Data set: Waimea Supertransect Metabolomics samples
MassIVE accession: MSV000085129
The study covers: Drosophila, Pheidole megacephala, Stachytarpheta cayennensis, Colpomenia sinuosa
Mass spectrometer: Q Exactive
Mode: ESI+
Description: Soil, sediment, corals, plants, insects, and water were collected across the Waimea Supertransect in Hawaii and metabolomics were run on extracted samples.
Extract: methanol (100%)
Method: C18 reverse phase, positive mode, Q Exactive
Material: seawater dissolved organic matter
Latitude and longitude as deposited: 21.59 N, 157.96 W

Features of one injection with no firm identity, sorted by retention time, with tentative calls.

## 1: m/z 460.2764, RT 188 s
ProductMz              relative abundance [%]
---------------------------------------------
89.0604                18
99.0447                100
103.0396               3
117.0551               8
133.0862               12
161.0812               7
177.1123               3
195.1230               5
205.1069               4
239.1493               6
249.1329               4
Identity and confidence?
C19H42NO11+; most likely C19H38O11 as [M+NH4]+. No structure assigned. Estimated probability 0.89.
Fragment ions: 89.0604 C4H9O2+; 99.0447 C5H7O2+; 117.0551 C5H9O3+; 133.0862 C6H13O3+; 161.0812 C7H13O4+; 195.1230 C8H19O5+; 239.1493 C10H23O6+
Chance of each structure for C19H38O11 [M+NH4]+: O=C(O)CCOCCOCCOCCOCCOCCOCCOCCOCCO (0.30); O=C(CCOCCOCCOCCOCCOCCOCCOCCO)OCCO (in silico) (0.08); not listed (0.62)

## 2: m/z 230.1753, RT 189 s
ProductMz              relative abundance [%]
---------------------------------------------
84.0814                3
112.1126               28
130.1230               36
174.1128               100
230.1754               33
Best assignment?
[M+H]+ of C12H23NO3, probably Icaridin, CCC(C)OC(=O)N1CCCCC1CCO. Estimated probability 0.81.
Fragment ions: 112.1126 C7H14N+; 130.1230 C7H16NO+ from *N1CCCCC1CCO; 174.1128 C8H16NO3+ from *OC(=O)N1CCCCC1CCO; 230.1754 precursor
Chance of each structure for C12H23NO3 [M+H]+: Icaridin, CCC(C)OC(=O)N1CCCCC1CCO (0.81); not listed (0.19)

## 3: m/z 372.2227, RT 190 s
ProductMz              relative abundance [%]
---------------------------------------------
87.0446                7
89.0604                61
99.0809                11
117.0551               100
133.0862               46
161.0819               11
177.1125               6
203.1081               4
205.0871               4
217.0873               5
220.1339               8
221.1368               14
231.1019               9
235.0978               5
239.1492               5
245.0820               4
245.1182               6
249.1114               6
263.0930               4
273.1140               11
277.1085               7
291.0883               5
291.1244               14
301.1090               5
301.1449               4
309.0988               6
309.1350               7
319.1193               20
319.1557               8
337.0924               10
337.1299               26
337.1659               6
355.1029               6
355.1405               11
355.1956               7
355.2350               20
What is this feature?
[M+NH4]+ of C15H30O9; a weak lead is COC(=O)COCCOCCOCCOCCOCCOCCO or something close to it. Estimated probability 0.51.
Fragment ions: 87.0446 C4H7O2+; 89.0604 C4H9O2+; 99.0809 C6H11O+; 117.0551 C5H9O3+; 133.0862 C6H13O3+; 161.0819 C7H13O4+; 177.1125 C8H17O4+; 203.1081 C13H15O2+; 239.1492 C10H23O6+
Chance of each structure for C15H30O9 [M+NH4]+: COC(=O)COCCOCCOCCOCCOCCOCCO (0.16); O=C(O)CCOCCOCCOCCOCCOCCOCCO (0.04); not listed (0.80)

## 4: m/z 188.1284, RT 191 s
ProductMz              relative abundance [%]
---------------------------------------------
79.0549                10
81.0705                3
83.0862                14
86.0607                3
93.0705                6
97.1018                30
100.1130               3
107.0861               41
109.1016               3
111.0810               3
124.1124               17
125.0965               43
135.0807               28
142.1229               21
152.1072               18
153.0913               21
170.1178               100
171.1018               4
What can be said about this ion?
[M+H]+ of C9H17NO3; best candidate, uncertain: 9-amino-9-oxononanoic acid, NC(=O)CCCCCCCC(=O)O. Estimated probability 0.53.
Fragment ions: 79.0549 C6H7+; 83.0862 C6H11+; 93.0705 C7H9+ loss of C2H9NO3; 97.1018 C7H13+ loss of C2H5NO3; 107.0861 C8H11+ loss of CH7NO3; 124.1124 C8H14N+ loss of CH2O2 + H2O; 125.0965 C8H13O+ loss of CH5NO2; 135.0807 C9H11O+ loss of 2 H2O + NH3; 142.1229 C8H16NO+ loss of CH2O2; 152.1072 C9H14NO+ loss of 2 H2O; 153.0913 C9H13O2+ loss of H2O + NH3; 170.1178 C9H16NO2+ loss of H2O
Chance of each structure for C9H17NO3 [M+H]+: 9-amino-9-oxononanoic acid, NC(=O)CCCCCCCC(=O)O (0.53); 8-amino-7-oxononanoic acid, CC(N)C(=O)CCCCCC(=O)O (0.07); 8-amino-2-methyl-8-oxooctanoic acid, CC(CCCCCC(N)=O)C(=O)O (0.05); not listed (0.35)

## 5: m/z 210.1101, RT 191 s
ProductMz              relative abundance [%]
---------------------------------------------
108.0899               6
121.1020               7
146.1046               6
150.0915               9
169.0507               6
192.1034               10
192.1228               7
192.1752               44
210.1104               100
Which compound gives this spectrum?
The ion is C9H17NNaO3+. This ion alone may not settle the call.

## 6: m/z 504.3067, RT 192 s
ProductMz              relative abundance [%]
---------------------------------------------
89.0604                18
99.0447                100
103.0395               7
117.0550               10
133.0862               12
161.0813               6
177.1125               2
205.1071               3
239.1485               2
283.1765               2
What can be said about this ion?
Formula candidates: C23H48NNaO7P+, score 0.67; C27H42N3O6+, score 0.12. If right, neutral C23H48NO7P, [M+Na]+. If C23H48NNaO7P+: fragments: 161.0813 C7H13O4+, 133.0862 C6H13O3+, 117.0550 C5H9O3+, 103.0395 C4H7O3+, 99.0447 C5H7O2+, 89.0604 C4H9O2+.

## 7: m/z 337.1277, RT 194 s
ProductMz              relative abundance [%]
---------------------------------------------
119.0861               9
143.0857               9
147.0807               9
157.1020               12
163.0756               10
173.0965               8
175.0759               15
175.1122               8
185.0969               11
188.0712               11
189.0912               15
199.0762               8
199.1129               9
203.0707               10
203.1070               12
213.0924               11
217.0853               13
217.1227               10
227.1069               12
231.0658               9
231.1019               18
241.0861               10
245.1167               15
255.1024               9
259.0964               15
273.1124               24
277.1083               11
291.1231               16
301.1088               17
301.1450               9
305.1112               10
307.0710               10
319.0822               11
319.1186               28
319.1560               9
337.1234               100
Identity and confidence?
Neutral losses: H2O to 319.1186, 2 H2O to 301.1088, CH2O2 to 291.1231, CH2O2 + H2O to 273.1124. Low-mass fragments fit 157.1020 C12H13+, 143.0857 C11H11+, 119.0861 C9H11+.

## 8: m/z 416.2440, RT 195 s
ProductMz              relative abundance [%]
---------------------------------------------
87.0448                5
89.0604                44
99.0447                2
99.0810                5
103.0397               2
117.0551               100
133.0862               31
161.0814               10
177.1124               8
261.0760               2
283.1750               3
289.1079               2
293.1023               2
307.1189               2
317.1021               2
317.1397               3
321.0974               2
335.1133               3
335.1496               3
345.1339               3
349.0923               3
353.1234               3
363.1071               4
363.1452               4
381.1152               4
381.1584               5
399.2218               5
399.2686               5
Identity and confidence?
Tentative composition C24H34NO5+. This spectrum alone may not be enough to confirm it. Estimated probability 0.60.
Fragment ions: 87.0448 C4H7O2+; 99.0810 C6H11O+; 117.0551 C5H9O3+; 161.0814 C7H13O4+

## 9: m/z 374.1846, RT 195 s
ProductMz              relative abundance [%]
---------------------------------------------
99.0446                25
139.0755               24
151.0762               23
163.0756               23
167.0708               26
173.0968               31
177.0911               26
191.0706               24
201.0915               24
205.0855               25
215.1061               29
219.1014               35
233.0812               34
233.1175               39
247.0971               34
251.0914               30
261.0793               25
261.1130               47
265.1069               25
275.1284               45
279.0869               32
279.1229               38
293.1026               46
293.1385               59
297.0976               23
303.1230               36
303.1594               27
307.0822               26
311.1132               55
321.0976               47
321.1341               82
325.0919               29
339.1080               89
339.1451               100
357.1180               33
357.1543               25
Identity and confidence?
Likely metal adduct ion. Estimated probability 0.68.

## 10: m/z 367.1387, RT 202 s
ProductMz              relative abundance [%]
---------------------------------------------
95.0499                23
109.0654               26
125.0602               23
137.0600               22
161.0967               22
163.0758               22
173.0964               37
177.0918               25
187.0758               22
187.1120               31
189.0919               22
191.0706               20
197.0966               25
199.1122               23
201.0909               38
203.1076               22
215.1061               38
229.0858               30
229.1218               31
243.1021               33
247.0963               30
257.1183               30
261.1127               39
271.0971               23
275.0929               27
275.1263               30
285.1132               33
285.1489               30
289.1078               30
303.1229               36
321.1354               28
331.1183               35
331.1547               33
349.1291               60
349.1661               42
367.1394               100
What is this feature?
C18H23O8+; most likely C18H22O8 as [M+H]+. No structure assigned. Estimated probability 0.84.
Fragment ions: 95.0499 C6H7O+; 109.0654 C7H9O+; 125.0602 C7H9O2+; 137.0600 C8H9O2+; 161.0967 C11H13O+; 163.0758 C10H11O2+; 173.0964 C12H13O+; 177.0918 C11H13O2+; 187.0758 C12H11O2+; 187.1120 C13H15O+; 189.0919 C12H13O2+; 191.0706 C11H11O3+; 197.0966 C14H13O+; 199.1122 C14H15O+; 201.0909 C13H13O2+; 203.1076 C13H15O2+; 229.0858 C14H13O3+; 243.1021 C15H15O3+; 247.0963 C14H15O4+; 257.1183 C16H17O3+; 261.1127 C15H17O4+; 271.0971 C16H15O4+ loss of C2H8O4; 275.0929 C15H15O5+ loss of C3H8O3; 285.1132 C17H17O4+ loss of CH6O4; 289.1078 C16H17O5+ loss of C2H6O3; 303.1229 C17H19O5+ loss of CH2O2 + H2O; 321.1354 C17H21O6+ loss of CH2O2; 331.1183 C18H19O6+ loss of 2 H2O; 349.1291 C18H21O7+ loss of H2O; 367.1394 precursor

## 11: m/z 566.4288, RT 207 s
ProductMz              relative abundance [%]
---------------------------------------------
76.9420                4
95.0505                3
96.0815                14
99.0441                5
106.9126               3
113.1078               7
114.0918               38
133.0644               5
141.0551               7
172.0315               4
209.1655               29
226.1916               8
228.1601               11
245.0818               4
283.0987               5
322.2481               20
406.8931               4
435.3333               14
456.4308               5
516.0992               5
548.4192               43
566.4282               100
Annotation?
[M+H]+ of C30H55N5O5; best candidate, uncertain: O=C1CCCCCNC(=O)CCCCCNC(=O)CCCCCNC(=O)CCCCCNC(=O)CCCCCN1. Estimated probability 0.55.
Fragment ions: 95.0505 C6H7O+; 96.0815 C6H10N+; 99.0441 C5H7O2+; 113.1078 C6H13N2+; 114.0918 C6H12NO+; 141.0551 C7H9O3+; 209.1655 C12H21N2O+; 226.1916 C12H24N3O+; 228.1601 C12H22NO3+; 245.0818 C14H13O4+; 435.3333 C24H43N4O3+; 548.4192 C30H54N5O4+ loss of H2O; 566.4282 precursor
Chance of each structure for C30H55N5O5 [M+H]+: O=C1CCCCCNC(=O)CCCCCNC(=O)CCCCCNC(=O)CCCCCNC(=O)CCCCCN1 (0.55); not listed (0.45)

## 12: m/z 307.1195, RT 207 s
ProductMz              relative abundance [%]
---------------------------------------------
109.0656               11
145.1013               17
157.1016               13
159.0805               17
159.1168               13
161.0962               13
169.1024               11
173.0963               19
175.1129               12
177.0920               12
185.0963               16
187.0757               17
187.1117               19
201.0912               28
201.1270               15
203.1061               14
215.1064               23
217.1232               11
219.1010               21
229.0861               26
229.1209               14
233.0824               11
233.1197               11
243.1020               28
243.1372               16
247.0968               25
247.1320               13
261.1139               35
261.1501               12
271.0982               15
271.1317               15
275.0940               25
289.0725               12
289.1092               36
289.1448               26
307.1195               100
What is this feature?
Tentative composition C17H15N4O2+.

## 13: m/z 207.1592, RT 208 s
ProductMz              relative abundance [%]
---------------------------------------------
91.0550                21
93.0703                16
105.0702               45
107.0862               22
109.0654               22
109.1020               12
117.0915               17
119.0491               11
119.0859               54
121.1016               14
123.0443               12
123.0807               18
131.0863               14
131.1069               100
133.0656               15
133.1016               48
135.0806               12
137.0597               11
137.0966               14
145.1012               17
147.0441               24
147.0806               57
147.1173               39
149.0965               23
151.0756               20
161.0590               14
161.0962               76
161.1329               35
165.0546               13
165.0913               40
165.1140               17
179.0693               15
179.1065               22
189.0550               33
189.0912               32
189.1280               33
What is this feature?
C10H23O4+; most likely C10H22O4 as [M+H]+. No structure assigned.

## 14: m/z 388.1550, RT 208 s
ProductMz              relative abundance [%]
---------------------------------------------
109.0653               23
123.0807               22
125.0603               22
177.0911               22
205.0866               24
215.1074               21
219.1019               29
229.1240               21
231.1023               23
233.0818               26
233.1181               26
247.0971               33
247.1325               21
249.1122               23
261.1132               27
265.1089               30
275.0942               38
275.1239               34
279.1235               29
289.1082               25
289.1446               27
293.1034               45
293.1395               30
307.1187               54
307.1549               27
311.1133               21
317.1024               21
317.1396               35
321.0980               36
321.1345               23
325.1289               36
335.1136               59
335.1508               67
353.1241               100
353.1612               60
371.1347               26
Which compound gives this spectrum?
Low-mass fragments fit 125.0603 C7H9O2+, 109.0653 C7H9O+.

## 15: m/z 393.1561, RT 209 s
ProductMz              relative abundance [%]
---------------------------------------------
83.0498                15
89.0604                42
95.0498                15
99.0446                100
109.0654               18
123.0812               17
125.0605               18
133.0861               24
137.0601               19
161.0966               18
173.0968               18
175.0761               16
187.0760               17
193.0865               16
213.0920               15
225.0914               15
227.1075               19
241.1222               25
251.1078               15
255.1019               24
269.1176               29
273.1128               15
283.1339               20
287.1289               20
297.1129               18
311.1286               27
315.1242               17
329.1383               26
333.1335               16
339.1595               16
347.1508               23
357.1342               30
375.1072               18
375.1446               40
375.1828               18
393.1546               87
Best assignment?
C20H25O8+; most likely C20H24O8 as [M+H]+. No structure assigned. A better scan would help confirm this. Estimated probability 0.76.
Fragment ions: 83.0498 C5H7O+; 89.0604 C4H9O2+; 95.0498 C6H7O+; 99.0446 C5H7O2+; 109.0654 C7H9O+; 123.0812 C8H11O+; 125.0605 C7H9O2+; 133.0861 C6H13O3+; 137.0601 C8H9O2+; 161.0966 C11H13O+; 173.0968 C12H13O+; 175.0761 C11H11O2+; 187.0760 C12H11O2+; 193.0865 C11H13O3+; 213.0920 C14H13O2+; 225.0914 C15H13O2+; 227.1075 C15H15O2+; 241.1222 C16H17O2+; 251.1078 C17H15O2+; 255.1019 C16H15O3+; 269.1176 C17H17O3+; 273.1128 C16H17O4+; 283.1339 C18H19O3+; 287.1289 C17H19O4+; 297.1129 C18H17O4+ loss of C2H8O4; 311.1286 C19H19O4+ loss of CH6O4; 315.1242 C18H19O5+ loss of C2H6O3; 329.1383 C19H21O5+ loss of CH2O2 + H2O; 333.1335 C18H21O6+ loss of C2H4O2; 347.1508 C19H23O6+ loss of CH2O2; 357.1342 C20H21O6+ loss of 2 H2O; 375.1446 C20H23O7+ loss of H2O; 393.1546 precursor

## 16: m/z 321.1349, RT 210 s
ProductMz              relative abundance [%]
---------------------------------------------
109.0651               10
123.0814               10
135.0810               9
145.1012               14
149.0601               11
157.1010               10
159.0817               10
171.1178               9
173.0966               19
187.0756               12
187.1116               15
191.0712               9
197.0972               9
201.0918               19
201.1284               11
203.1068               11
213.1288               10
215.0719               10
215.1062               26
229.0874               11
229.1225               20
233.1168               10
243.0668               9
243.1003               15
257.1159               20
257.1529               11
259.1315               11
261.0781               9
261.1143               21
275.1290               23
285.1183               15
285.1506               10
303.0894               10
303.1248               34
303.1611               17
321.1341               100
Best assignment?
C17H21O6+; most likely C17H20O6 as [M+H]+. No structure assigned. Estimated probability 0.79.
Fragment ions: 109.0651 C7H9O+; 123.0814 C8H11O+; 135.0810 C9H11O+; 145.1012 C11H13+; 149.0601 C9H9O2+; 157.1010 C12H13+; 159.0817 C11H11O+; 171.1178 C13H15+; 173.0966 C12H13O+; 187.0756 C12H11O2+; 187.1116 C13H15O+; 191.0712 C11H11O3+; 197.0972 C14H13O+; 201.0918 C13H13O2+; 201.1284 C14H17O+; 203.1068 C13H15O2+; 213.1288 C15H17O+; 215.0719 C13H11O3+; 229.0874 C14H13O3+ loss of C3H8O3; 229.1225 C15H17O2+ loss of C2H4O4; 243.0668 C14H11O4+ loss of C3H10O2; 261.0781 C14H13O5+ loss of C3H8O; 261.1143 C15H17O4+ loss of C2H4O2; 275.1290 C16H19O4+ loss of CH2O2; 303.1248 C17H19O5+ loss of H2O; 321.1341 precursor
